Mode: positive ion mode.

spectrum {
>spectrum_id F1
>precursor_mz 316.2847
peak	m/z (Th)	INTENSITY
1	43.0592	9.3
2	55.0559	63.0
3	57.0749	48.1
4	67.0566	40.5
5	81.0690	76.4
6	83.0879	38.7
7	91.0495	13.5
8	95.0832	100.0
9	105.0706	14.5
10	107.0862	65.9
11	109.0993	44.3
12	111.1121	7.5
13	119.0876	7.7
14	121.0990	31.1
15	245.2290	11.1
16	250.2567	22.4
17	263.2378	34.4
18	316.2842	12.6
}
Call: The ion is C18H38NO3+. Retention time: 6.7 min.

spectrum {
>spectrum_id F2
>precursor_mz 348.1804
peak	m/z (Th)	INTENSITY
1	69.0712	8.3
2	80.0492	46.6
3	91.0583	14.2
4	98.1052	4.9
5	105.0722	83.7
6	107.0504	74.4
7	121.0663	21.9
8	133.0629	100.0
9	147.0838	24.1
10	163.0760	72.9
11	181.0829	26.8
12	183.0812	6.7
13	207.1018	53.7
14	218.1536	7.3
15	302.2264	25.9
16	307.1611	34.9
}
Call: Ion formula probably C19H26NO5+. Another ion of the same compound would help confirm this. Much of the strong signal is not assigned to this ion. Retention time: 6.7 min.

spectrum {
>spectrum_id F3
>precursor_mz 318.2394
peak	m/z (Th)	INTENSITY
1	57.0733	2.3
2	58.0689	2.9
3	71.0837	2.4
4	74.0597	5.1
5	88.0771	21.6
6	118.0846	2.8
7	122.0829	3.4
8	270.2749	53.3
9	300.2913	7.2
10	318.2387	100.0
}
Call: The ion is C18H33NNaO2+. Another ion of the same compound would help confirm this. Retention time: 6.7 min.

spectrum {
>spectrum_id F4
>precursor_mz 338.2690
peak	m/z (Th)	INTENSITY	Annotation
1	57.0743	18.2
2	69.0711	20.7	C5H9+
3	91.0547	16.5	C7H7+
4	93.0723	15.8
5	95.0474	17.6
6	95.0866	16.8	C7H11+
7	119.0862	19.8	C9H11+
8	137.0973	17.2	C9H13O+
9	147.1163	14.6	C11H15+
10	183.1319	16.3
11	251.1628	12.3	C15H23O3+ loss of C5H13N
12	257.2199	20.7
13	275.2366	59.9	C19H31O+ loss of CH5NO2
14	293.2484	17.7	C19H33O2+ loss of CH3NO
15	303.2301	43.5	C20H31O2+ loss of H2O + NH3
16	320.2573	21.6	C20H34NO2+ loss of H2O
17	321.2425	100.0	C20H33O3+ loss of NH3
18	338.2715	17.4	C20H36NO3+ (precursor)
}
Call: The ion is C20H36NO3+. A better scan would help confirm this. Retention time: 6.7 min.

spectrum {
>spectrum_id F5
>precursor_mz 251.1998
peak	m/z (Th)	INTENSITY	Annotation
1	41.0406	22.6
2	55.0216	13.1
3	55.0567	17.5
4	65.0369	14.1
5	67.0552	88.6	C5H7+
6	77.0423	25.9
7	79.0542	41.8	C6H7+
8	81.0702	100.0	C6H9+
9	85.0650	10.9	C5H9O+
10	91.0537	11.3	C7H7+
11	93.0734	45.2
12	95.0800	17.1
13	95.0896	34.2
14	105.0694	24.0	C8H9+
15	107.0879	36.6
16	121.0987	9.6
17	123.1145	26.2
18	251.2007	18.7	C16H27O2+ (precursor)
}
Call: Ion formula probably C16H27O2+. Another ion of the same compound would help confirm this. Retention time: 6.7 min.

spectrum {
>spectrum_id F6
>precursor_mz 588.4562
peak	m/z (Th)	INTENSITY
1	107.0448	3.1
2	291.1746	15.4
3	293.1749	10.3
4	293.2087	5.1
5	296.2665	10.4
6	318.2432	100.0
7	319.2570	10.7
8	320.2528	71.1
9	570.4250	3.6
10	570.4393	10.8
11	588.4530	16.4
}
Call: Ion formula probably C34H63NNaO5+. Another ion of the same compound would help confirm this. Retention time: 6.8 min.

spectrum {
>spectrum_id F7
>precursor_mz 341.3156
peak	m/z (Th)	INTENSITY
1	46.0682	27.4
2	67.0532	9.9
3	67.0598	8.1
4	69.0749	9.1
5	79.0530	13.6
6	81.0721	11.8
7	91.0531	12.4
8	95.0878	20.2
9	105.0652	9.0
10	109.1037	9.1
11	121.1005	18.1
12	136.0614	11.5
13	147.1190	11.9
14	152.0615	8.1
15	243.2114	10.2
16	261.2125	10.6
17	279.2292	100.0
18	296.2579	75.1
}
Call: Ion formula probably C20H41N2O2+. A better scan would help confirm this. Much of the strong signal is not assigned to this ion. Retention time: 6.8 min.

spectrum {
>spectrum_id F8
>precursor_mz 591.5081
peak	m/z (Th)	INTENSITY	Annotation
1	135.1172	4.1	C10H15+
2	137.1297	3.4
3	170.1176	3.3
4	179.1453	5.9
5	261.2219	6.9	C18H29O+
6	277.2162	11.3	C18H29O2+
7	279.2336	52.0	C18H31O2+
8	280.2314	3.0
9	294.2409	26.7	C18H32NO2+
10	296.2591	100.0	C18H34NO2+
11	320.2635	6.5
12	321.2561	11.9
}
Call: Ion formula probably C36H67N2O4+. Another ion of the same compound would help confirm this. Retention time: 6.8 min.

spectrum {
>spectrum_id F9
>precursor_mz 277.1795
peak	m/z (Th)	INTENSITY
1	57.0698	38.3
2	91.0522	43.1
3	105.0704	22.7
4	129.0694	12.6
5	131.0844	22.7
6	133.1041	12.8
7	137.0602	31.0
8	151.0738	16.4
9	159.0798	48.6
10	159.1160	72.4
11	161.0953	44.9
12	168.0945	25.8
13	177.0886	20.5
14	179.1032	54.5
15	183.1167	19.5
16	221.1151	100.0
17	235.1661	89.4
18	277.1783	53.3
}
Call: C17H25O3+; most likely C17H24O3 as [M+H]+. No structure assigned. Retention time: 6.8 min.

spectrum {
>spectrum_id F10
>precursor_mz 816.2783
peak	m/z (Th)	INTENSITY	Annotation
1	91.0570	3.9
2	215.0240	3.2
3	291.0653	11.5	C18H11O4+
4	303.0858	4.6	C16H15O6+
5	308.0707	2.9
6	309.0753	63.2	C18H13O5+
7	318.2282	2.8
8	318.2416	5.2
9	321.0779	5.4	C19H13O5+
10	381.1173	2.0
11	399.1220	20.0	C25H19O5+
12	411.1186	3.0
13	427.1138	6.0
14	563.1696	12.1
15	681.2242	3.5	C46H33O6+
16	816.2792	100.0	C50H42NO10+ (precursor)
}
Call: [M+NH4]+ of C50H38O10; best candidate, uncertain: O=C(Cc1ccccc1)Oc1c(OC(=O)Cc2ccccc2)c(-c2ccc(O)cc2)c(OC(=O)Cc2ccccc2)c(OC(=O)Cc2ccccc2)c1-c1ccc(O)cc1. Retention time: 6.8 min.
Ranked candidates for C50H38O10 [M+NH4]+: O=C(Cc1ccccc1)Oc1c(OC(=O)Cc2ccccc2)c(-c2ccc(O)cc2)c(OC(=O)Cc2ccccc2)c(OC(=O)Cc2ccccc2)c1-c1ccc(O)cc1, p=0.51; other, p=0.49

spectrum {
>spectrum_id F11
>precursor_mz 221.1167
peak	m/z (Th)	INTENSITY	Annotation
1	77.0384	17.1	C6H5+
2	79.0543	9.5	C6H7+
3	91.0541	19.2	C7H7+
4	105.0691	52.5	C8H9+
5	107.0482	13.3	C7H7O+
6	117.0689	10.9	C9H9+
7	121.0638	30.6	C8H9O+
8	127.0542	7.6	C10H7+ loss of C3H10O3
9	128.0617	17.7
10	131.0487	24.3	C9H7O+ loss of C4H10O2
11	133.0612	9.0
12	133.1008	24.4	C10H13+ loss of C3H4O3
13	137.0574	14.3
14	145.0631	13.4
15	146.0706	37.7
16	161.0937	100.0
17	179.1031	12.7
18	221.1163	7.5	C13H17O3+ (precursor)
}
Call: C13H17O3+; most likely C13H16O3 as [M+H]+. No structure assigned. Retention time: 6.8 min.

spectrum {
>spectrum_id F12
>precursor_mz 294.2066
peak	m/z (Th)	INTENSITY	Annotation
1	67.0559	16.7
2	79.0549	9.5	C6H7+
3	81.0711	21.6	C6H9+
4	91.0545	7.8	C7H7+
5	93.0705	10.7	C7H9+
6	95.0857	11.9	C7H11+
7	105.0695	11.8	C8H9+
8	107.0834	9.5
9	119.0855	6.8	C9H11+
10	121.1031	8.0
11	131.0840	7.9	C10H11+
12	133.1021	11.4	C10H13+
13	135.1162	9.2	C10H15+
14	146.0741	6.5
15	161.0961	100.0	C11H13O+
16	203.1060	10.4
17	221.1140	11.5
18	235.1645	12.5
}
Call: Ion formula probably C17H28NO3+. A better scan would help confirm this. Retention time: 6.8 min.

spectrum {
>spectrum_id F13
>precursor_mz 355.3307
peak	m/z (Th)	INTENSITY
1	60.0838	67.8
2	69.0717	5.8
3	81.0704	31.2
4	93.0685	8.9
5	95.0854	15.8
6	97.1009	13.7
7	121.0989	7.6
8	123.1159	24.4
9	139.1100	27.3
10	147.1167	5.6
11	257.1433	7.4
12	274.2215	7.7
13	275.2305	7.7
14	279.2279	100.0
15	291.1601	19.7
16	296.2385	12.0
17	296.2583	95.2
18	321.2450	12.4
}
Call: Ion formula probably C21H43N2O2+. Much of the strong signal is not assigned to this ion. Retention time: 6.8 min.

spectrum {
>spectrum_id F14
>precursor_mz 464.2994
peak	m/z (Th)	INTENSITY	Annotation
1	105.0696	18.3	C8H9+
2	107.0478	41.0	C7H7O+
3	119.0845	18.5	C9H11+
4	121.0633	10.1	C8H9O+
5	133.0630	100.0
6	135.0790	24.2	C9H11O+
7	145.0615	12.2
8	147.0795	97.0	C10H11O+
9	163.0677	6.7
10	165.0891	7.6
11	181.0850	64.4	C10H13O3+
12	223.1326	8.3	C13H19O3+
13	237.1475	21.1	C14H21O3+
14	405.2230	15.8
15	447.2527	8.3
16	447.2680	12.4
17	447.2883	6.9
18	464.3032	16.9	C26H42NO6+ (precursor)
}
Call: The ion is C26H42NO6+. Retention time: 6.8 min.

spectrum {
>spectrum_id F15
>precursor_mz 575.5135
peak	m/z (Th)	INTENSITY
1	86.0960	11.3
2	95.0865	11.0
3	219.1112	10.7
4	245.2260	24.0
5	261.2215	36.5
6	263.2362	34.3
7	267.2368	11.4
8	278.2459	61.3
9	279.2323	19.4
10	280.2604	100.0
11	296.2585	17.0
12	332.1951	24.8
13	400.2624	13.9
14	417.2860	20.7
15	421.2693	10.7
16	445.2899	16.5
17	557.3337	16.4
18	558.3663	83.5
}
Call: Low-mass fragments fit 95.0865 C7H11+, 86.0960 C5H12N+. Retention time: 6.9 min.

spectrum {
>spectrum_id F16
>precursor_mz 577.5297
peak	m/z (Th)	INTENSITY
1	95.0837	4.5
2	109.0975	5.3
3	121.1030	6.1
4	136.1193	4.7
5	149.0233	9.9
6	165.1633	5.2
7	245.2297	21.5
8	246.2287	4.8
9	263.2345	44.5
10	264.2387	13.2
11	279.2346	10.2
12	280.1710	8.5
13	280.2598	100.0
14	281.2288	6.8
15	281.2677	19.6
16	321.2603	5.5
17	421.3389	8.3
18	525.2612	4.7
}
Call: Ion formula probably C36H69N2O3+. Another ion of the same compound would help confirm this. Much of the strong signal is not assigned to this ion. Retention time: 6.9 min.

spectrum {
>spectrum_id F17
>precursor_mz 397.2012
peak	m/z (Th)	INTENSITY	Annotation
1	69.0341	8.4	C4H5O+
2	79.0542	4.7	C6H7+
3	83.0497	11.1	C5H7O+
4	91.0541	7.7	C7H7+
5	100.1119	18.8
6	102.1278	51.6
7	107.0858	10.7	C8H11+
8	119.0849	100.0	C9H11+
9	133.0634	6.3	C9H9O+
10	135.0799	8.6	C9H11O+
11	263.1267	32.3	C15H19O4+
12	295.0720	6.7
13	297.0755	7.0	C17H13O5+
14	333.1655	6.9
15	334.2029	34.4
16	343.3004	5.0
17	361.3098	6.6
18	397.2031	23.2	C24H29O5+ (precursor)
}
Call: Ion formula probably C24H29O5+. Another ion of the same compound would help confirm this. Retention time: 6.9 min.

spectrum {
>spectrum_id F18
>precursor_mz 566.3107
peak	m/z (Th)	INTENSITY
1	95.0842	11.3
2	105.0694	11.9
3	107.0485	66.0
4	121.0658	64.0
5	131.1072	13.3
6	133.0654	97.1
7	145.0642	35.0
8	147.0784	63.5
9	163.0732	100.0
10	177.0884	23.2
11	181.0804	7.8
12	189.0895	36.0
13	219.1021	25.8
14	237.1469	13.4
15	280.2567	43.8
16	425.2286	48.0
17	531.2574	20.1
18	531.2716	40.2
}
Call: Neutral losses: H2O + NH3 to 531.2716. Low-mass fragments fit 121.0658 C8H9O+. Retention time: 7.0 min.

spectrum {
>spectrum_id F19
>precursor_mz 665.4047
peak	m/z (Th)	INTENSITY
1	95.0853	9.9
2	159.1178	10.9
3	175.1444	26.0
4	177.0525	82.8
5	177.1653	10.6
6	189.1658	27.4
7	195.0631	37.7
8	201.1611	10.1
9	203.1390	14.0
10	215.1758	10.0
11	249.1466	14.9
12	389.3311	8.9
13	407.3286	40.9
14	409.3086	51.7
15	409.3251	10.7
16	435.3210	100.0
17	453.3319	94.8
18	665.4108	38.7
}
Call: Ion formula probably C40H57O8+. A better scan would help confirm this. Much of the strong signal is not assigned to this ion. Retention time: 7.0 min.

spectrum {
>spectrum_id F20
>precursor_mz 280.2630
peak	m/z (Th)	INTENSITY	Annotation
1	55.0563	52.3
2	67.0554	66.8	C5H7+
3	69.0710	62.5	C5H9+
4	79.0549	31.2	C6H7+
5	81.0704	100.0	C6H9+
6	83.0860	48.6	C6H11+
7	91.0547	39.0	C7H7+
8	93.0700	35.3	C7H9+
9	95.0856	97.4	C7H11+
10	97.1022	26.1	C7H13+
11	107.0847	24.4	C8H11+
12	109.1010	55.1	C8H13+
13	119.0855	27.1	C9H11+
14	133.1011	32.0	C10H13+
15	149.0229	37.5
16	150.0255	45.2
17	245.2265	44.8	C18H29+ loss of H2O + NH3
18	263.2364	40.6	C18H31O+ loss of NH3
}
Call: The ion is C18H34NO+. Retention time: 7.0 min.

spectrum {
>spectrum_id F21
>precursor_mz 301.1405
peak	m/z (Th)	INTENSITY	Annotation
1	55.0573	3.0
2	77.0479	3.6
3	79.0556	3.6	C6H7+
4	81.0688	5.5
5	91.0558	1.3
6	93.0714	3.9	C7H9+
7	95.0841	19.8
8	107.0864	1.4	C8H11+
9	119.0863	4.4	C9H11+
10	127.0116	4.6
11	150.0331	6.6
12	301.1400	100.0	C16H22NaO4+ (precursor)
}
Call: Ion formula probably C16H22NaO4+. A better scan would help confirm this. Retention time: 7.0 min.

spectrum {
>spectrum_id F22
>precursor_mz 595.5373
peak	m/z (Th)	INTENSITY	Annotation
1	245.2247	16.5
2	263.2347	20.9
3	280.2624	100.0	C18H34NO+
4	296.2583	7.2	C18H34NO2+
5	297.2609	8.0
6	298.2640	6.8
7	318.2383	7.9
}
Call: Ion formula probably C36H71N2O4+. Retention time: 7.0 min.

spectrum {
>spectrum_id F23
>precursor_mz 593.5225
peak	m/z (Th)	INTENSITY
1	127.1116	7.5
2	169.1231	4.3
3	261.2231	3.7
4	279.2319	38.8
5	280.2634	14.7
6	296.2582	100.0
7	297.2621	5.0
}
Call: Candidate ion formulas, none certain: C36H69N2O4+ (score 0.18, explains 86%). Retention time: 7.0 min.

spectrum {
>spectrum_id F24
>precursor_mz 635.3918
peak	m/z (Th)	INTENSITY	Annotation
1	147.0447	44.2	C9H7O2+
2	165.0542	29.8	C9H9O3+
3	175.1457	19.9
4	189.1644	27.2	C14H21+
5	201.1626	33.5	C15H21+
6	213.1656	13.8	C16H21+
7	217.1999	17.2
8	318.2502	16.1
9	321.2562	17.8	C24H33+
10	389.3236	19.5
11	407.3296	29.5	C29H43O+
12	409.3077	47.8	C28H41O2+
13	409.3441	13.1	C29H45O+
14	425.3448	29.3	C29H45O2+
15	435.3087	28.9	C26H43O5+
16	435.3270	100.0	C30H43O2+
17	453.3359	51.1	C30H45O3+
18	635.3890	23.9	C39H55O7+ (precursor)
}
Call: C39H55O7+; most likely C39H54O7 as [M+H]+. No structure assigned. Class: Prenol lipids. Retention time: 7.0 min.

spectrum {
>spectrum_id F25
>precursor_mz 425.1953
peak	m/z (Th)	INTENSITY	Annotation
1	105.0675	8.0
2	137.0600	63.3	C8H9O2+
3	161.0575	20.8
4	165.0535	8.3	C9H9O3+
5	199.0741	22.4	C13H11O2+
6	202.0757	8.6
7	203.0834	7.4
8	231.0820	22.2	C17H11O+
9	248.0828	26.5
10	259.0768	36.0
11	260.0807	31.2
12	263.1096	16.8
13	276.0682	7.9
14	277.0865	6.5	C18H13O3+
15	291.0992	100.0	C19H15O3+
16	292.1139	11.1
17	323.1253	49.5	C20H19O4+
18	425.1923	17.8	C25H29O6+ (precursor)
}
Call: C25H29O6+; most likely C25H28O6 as [M+H]+. No structure assigned. Retention time: 7.0 min.
Ranked candidates for C25H30O7 [M+H-H2O]+: COc1cc(C2Oc3c(OC)cc(C=CCO)cc3C2COC(=O)CC(C)C)ccc1O (in silico), p=0.11; other, p=0.89

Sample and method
Source given for the study: unidentified soil organisms
Mass spectrometer: TripleTOF 5600
Study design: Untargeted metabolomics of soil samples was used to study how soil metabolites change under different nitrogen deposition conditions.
Method: positive mode, TripleTOF 5600
Material: soil
Dataset: Nitrogen deposition soil samples
